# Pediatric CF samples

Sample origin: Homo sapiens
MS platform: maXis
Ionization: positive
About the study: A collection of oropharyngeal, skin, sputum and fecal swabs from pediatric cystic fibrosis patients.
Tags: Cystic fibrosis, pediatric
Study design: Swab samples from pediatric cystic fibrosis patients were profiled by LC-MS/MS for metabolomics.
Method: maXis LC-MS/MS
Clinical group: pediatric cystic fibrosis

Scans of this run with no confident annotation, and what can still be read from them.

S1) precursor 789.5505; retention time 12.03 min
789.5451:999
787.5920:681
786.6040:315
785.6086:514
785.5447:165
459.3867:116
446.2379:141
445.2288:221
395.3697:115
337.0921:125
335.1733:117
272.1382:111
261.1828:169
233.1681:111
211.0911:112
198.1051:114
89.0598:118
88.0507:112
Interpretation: Low-mass fragments fit 89.0598 C4H9O2+. Commonly read as 89.0598 (polyethylene glycol unit), though other structures fit. No confident formula. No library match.

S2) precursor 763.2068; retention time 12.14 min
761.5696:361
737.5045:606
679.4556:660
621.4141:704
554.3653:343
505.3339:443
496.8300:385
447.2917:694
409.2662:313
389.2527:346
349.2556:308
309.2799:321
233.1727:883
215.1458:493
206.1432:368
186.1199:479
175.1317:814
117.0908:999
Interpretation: Low-mass fragments fit 117.0908 C6H13O2+. No confident formula. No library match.

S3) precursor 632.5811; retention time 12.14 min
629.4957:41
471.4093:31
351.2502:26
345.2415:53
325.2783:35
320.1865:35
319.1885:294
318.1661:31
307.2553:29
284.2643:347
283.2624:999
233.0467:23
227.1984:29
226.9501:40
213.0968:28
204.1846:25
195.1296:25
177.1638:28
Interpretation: [M+NH4]+ of C37H74O6; a weak lead is CCCCCCCCCCCCCCCC(=O)OCCOCCOCCOCCOCCCCCCCCCCCCC or something close to it. Class: Fatty Acyls.
Chance of each structure for C37H74O6 [M+NH4]+: CCCCCCCCCCCCCCCC(=O)OCCOCCOCCOCCOCCCCCCCCCCCCC, p=39%; something else, p=61%
Peak assignments: 283.2624 = C18H35O2+

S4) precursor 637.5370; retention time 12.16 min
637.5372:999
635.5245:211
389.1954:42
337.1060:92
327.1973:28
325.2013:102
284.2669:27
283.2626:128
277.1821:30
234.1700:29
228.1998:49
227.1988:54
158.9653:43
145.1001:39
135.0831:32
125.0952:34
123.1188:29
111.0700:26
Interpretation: The ion is C37H74NaO6+. Another ion of the same compound would help confirm this.

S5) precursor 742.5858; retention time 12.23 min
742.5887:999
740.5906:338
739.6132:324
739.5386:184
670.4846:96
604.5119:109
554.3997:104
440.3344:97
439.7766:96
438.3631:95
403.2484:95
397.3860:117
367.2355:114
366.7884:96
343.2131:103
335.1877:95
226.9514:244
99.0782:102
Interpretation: No confident formula. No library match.

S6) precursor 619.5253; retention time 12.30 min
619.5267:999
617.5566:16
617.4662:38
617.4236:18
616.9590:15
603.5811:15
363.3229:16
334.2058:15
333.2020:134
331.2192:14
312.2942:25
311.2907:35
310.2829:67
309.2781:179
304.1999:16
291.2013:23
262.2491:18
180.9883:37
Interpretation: Best ion formula, uncertain: C39H71O5+. This scan alone may not settle the call.

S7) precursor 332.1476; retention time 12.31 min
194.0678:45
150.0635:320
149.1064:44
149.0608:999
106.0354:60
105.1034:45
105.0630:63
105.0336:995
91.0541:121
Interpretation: The ion is C18H22NO5+. This scan alone may not settle the call.

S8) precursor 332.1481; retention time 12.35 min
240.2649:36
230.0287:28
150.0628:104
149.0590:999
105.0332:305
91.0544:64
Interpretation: [M+NH4]+ of C18H18O5; probably Diethylene glycol dibenzoate, O=C(OCCOCCOC(=O)c1ccccc1)c1ccccc1 or a near isomer.
Chance of each structure for C18H18O5 [M+NH4]+: Diethylene glycol dibenzoate, O=C(OCCOCCOC(=O)c1ccccc1)c1ccccc1, p=49%; something else, p=51%
Peak assignments: 91.0544 = C7H7+; 105.0332 = C7H5O+; 149.0590 = C9H9O2+ (loss of C9H13NO3)

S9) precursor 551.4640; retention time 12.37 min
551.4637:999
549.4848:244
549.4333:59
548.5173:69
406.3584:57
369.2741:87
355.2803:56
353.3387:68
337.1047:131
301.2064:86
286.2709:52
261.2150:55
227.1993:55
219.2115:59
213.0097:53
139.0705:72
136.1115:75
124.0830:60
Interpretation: Best ion formula, uncertain: C32H64NaO5+. Another ion of the same compound would help confirm this.

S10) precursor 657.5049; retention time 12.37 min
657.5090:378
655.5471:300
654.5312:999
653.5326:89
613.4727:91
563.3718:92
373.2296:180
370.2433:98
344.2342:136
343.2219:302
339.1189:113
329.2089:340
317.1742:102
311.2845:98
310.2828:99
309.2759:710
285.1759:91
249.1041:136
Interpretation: No confident formula. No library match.

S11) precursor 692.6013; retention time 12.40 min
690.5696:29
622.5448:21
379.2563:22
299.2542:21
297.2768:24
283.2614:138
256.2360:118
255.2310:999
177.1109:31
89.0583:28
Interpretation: Tentative formulas, best first: C39H82NO8+ (score 0.56, explains 57%). If C39H82NO8+: fragment formulas: 283.2614 C18H35O2+, 255.2310 C16H31O2+. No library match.

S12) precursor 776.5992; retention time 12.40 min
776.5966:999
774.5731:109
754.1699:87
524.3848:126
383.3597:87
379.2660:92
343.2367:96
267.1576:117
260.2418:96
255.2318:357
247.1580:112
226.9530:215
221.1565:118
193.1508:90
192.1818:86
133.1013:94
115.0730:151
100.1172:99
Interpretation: Low-mass fragments fit 133.1013 C10H13+. No confident formula. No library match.

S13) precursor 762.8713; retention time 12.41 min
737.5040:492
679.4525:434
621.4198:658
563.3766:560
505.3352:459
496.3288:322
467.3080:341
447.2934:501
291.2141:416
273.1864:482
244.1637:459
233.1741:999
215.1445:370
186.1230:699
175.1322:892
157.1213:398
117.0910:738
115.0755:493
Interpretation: Low-mass fragments fit 117.0910 C6H13O2+, 115.0755 C6H11O2+. No confident formula. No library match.

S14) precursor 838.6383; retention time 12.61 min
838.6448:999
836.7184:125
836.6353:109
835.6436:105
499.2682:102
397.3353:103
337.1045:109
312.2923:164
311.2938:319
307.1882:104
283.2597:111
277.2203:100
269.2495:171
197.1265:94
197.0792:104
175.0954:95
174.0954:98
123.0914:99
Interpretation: Low-mass fragments fit 123.0914 C7H11N2+. No confident formula. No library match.

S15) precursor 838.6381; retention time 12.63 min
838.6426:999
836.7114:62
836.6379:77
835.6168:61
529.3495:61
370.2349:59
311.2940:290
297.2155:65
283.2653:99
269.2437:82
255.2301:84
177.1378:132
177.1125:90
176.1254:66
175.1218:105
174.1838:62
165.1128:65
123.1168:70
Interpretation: Low-mass fragments fit 174.1838 C10H24NO+, 123.1168 C9H15+. No confident formula. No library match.

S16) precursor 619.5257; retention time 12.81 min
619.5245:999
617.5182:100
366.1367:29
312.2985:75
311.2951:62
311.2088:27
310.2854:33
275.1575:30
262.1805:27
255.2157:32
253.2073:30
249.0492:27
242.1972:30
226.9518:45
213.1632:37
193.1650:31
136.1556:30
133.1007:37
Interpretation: Best ion formula, uncertain: C39H71O5+. This scan alone may not settle the call.

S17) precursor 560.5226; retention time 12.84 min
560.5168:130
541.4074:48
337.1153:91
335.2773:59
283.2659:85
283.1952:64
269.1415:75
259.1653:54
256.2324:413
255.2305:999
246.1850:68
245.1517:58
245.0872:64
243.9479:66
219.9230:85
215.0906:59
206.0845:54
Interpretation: Ion C33H70NO5+, likely [M+NH4]+ of C33H66O5; structure open. This scan alone may not settle the call.
Peak assignments: 255.2305 = C16H31O2+; 335.2773 = C18H39O5+; 560.5168 = C33H70NO5+ (precursor)

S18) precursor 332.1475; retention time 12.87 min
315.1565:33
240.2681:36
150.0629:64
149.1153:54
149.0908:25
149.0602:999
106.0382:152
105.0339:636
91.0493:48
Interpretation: Best ion formula, uncertain: C18H22NO5+. This spectrum alone may not be enough to confirm it.
Chance of each structure for C18H18O5 [M+NH4]+: Diethylene glycol dibenzoate, O=C(OCCOCCOC(=O)c1ccccc1)c1ccccc1, p=44%; something else, p=56%
Peak assignments: 105.0339 = C7H5O+; 149.0602 = C9H9O2+ (loss of C9H13NO3)

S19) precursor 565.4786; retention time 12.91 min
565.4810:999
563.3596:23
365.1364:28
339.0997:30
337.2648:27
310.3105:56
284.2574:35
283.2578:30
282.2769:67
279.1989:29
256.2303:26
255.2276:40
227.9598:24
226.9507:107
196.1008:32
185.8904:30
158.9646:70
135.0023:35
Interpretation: The ion is C33H66NaO5+. Another ion of the same compound would help confirm this.

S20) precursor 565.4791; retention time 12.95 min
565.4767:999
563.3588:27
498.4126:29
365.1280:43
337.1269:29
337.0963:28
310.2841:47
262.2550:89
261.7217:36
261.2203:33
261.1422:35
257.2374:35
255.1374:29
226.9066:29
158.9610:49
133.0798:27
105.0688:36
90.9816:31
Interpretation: Best ion formula, uncertain: C33H66NaO5+. Another ion of the same compound would help confirm this.

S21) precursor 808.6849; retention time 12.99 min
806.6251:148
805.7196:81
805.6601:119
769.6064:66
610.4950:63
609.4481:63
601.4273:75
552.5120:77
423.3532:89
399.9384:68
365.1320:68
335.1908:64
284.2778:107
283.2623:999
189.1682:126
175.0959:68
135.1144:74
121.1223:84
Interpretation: [M+NH4]+ of C45H90O10; a weak lead is CCCCCCCCCCCCCCCC(=O)OCCOCCOCCOCCOCCOCCOCCOCCOCCCCCCCCCCCCC or something close to it. This scan alone may not settle the call.
Chance of each structure for C45H90O10 [M+NH4]+: CCCCCCCCCCCCCCCC(=O)OCCOCCOCCOCCOCCOCCOCCOCCOCCCCCCCCCCCCC, p=70%; something else, p=30%
Peak assignments: 175.0959 = C8H15O4+; 283.2623 = C18H35O2+

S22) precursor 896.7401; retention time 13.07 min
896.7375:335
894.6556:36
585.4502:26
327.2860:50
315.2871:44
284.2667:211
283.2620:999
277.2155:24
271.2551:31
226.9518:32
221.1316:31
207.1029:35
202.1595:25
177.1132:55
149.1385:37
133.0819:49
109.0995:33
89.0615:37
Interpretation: [M+NH4]+ of C49H98O12; a weak lead is CCCCCCCCCCCCCCCC(=O)OCCOCCOCCOCCOCCOCCOCCOCCOCCOCCOCCCCCCCCCCCCC or something close to it.
Peak assignments: 283.2620 = C18H35O2+; 315.2871 = C19H39O3+; 896.7375 = C49H102NO12+ (precursor)

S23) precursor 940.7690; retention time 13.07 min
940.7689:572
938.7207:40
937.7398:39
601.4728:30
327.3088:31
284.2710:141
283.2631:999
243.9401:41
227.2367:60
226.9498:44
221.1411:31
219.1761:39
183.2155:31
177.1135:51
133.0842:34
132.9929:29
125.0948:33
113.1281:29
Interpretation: Best ion formula, uncertain: C55H107NO8P+.
Peak assignments: 227.2367 = C15H31O+; 283.2631 = C18H35O2+; 940.7689 = C55H107NO8P+ (precursor)

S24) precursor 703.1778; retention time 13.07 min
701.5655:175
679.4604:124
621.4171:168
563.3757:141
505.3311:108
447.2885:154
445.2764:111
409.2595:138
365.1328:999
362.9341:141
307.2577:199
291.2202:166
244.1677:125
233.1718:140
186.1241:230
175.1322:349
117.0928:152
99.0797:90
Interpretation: Tentative formulas, best first: C32H37BrFN4O8+ (score 0.81, explains 69%). If right, neutral C32H36BrFN4O8, [M+H]+. If C32H37BrFN4O8+: fragments: 447.2885 C28H36FN4+, 175.1322 C9H19O3+, 99.0797 C6H11O+. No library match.

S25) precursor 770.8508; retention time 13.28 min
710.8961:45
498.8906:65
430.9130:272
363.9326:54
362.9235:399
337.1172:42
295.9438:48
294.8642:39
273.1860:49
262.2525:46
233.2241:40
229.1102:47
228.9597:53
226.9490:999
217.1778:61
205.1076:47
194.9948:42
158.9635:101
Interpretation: Probably not a sample metabolite as such: salt cluster ion, C11H7O18F6Na10+.

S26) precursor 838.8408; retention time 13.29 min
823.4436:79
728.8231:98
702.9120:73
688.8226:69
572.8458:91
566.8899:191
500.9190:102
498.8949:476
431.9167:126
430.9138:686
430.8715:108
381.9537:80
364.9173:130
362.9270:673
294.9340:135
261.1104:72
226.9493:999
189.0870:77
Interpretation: Probably not a sample metabolite as such: salt cluster ion, C12H12O24Na13+.
